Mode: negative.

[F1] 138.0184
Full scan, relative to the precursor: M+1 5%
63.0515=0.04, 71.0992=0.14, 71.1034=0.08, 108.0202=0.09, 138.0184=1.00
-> Reads as inorganic or metal-containing ion. A better scan would help confirm this. Confidence 0.78. Retention time: 20.9 min. CE 21.5.

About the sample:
Sample origin: Solanum lycopersicum
Mass spectrometer: Thermo Q Exactive Plus Orbitrap
Preparation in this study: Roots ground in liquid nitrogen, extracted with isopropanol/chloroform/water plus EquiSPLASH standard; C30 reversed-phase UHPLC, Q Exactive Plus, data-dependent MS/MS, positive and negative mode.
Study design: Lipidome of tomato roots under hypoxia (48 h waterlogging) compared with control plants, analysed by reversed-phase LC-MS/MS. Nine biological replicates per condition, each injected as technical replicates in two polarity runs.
Sample metadata: strain: Moneymaker; extract: isopropanol/chloroform/methanol lipid extraction; material: roots; treatment: hypoxia (48 h waterlogging); method: C30 reversed phase, negative mode
Title: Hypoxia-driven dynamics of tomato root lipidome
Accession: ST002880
